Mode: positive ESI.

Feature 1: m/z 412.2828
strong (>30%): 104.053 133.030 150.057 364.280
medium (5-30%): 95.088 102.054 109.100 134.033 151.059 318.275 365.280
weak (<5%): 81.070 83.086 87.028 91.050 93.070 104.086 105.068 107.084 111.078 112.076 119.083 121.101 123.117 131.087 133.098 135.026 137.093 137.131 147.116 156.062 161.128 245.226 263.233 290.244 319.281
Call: Mass differences fit CH4S to 364.280. Low-mass fragments fit 102.054 C4H8NO2+. No formula scored well. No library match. RT = 7.6 min

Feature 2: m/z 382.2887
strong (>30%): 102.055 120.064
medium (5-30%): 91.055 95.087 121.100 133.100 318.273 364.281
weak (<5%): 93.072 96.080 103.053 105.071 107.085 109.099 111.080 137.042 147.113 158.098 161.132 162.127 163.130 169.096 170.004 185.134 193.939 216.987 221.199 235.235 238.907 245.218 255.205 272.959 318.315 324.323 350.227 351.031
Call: Mass differences fit H2O to 364.281. Low-mass fragments fit 102.055 C4H8NO2+, 91.055 C7H7+. No formula scored well. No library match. RT = 7.0 min

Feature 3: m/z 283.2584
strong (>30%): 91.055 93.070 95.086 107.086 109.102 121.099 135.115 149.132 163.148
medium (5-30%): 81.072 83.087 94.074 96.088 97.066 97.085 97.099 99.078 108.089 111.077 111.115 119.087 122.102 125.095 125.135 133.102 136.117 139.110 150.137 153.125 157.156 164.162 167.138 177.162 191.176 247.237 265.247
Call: Mass differences fit H2O to 265.247, 2 H2O to 247.237. No formula scored well. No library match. RT = 7.1 min

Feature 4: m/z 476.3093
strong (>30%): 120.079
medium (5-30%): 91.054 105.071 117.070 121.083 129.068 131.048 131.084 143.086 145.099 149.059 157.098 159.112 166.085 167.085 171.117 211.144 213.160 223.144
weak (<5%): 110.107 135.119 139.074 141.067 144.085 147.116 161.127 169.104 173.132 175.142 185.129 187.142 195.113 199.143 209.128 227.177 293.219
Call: Low-mass fragments fit 171.117 C13H15+, 143.086 C11H11+, 117.070 C9H9+, 105.071 C8H9+. No formula scored well. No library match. RT = 7.8 min

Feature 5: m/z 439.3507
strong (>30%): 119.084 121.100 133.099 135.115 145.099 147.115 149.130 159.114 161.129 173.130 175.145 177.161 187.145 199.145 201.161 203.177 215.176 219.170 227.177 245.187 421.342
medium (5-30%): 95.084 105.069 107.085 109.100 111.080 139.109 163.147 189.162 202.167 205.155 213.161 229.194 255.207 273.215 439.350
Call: Tentative composition C28H48NaO2+. Possibly formed in the source. Confidence 0.52. RT = 7.4 min.
Peak formulas, by exact mass: 107.085 = C8H11+; 111.080 = C7H11O+; 139.109 = C7H16NaO+; 245.187 = C15H26NaO+; 421.342 = C28H46NaO+

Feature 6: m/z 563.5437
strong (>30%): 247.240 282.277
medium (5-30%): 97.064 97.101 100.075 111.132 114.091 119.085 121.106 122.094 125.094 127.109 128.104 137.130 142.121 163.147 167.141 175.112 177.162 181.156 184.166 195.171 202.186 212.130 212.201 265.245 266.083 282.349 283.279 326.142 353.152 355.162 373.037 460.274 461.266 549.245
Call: Possibly a dimer of the ion at 282.277. Low-mass fragments fit 97.101 C7H13+. No formula scored well. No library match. RT = 7.9 min

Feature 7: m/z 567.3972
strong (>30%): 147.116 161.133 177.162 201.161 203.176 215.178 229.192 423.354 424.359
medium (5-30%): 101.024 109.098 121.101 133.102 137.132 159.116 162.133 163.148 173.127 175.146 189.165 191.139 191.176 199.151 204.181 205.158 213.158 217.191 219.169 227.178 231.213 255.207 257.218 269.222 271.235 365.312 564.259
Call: Low-mass fragments fit 163.148 C12H19+, 161.133 C12H17+, 133.102 C10H13+, 101.024 C4H5O3+. No formula scored well. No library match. RT = 7.8 min

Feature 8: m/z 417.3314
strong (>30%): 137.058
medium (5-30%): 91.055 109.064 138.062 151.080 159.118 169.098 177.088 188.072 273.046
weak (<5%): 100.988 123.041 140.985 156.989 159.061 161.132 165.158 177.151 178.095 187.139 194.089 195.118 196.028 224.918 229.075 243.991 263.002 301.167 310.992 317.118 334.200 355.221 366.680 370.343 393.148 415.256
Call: Low-mass fragments fit 159.118 C12H15+, 91.055 C7H7+. No formula scored well. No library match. RT = 7.4 min

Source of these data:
Source: Mus musculus
Acquired on: impact
Study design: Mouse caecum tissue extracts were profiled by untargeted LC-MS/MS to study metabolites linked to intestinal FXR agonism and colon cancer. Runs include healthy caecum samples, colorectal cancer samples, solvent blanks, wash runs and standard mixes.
Sample metadata: extract: methanol-water (1:1); material: caecum tissue; health: healthy; method: C18 RP-UHPLC, Bruker Maxis Impact, positive ESI
Data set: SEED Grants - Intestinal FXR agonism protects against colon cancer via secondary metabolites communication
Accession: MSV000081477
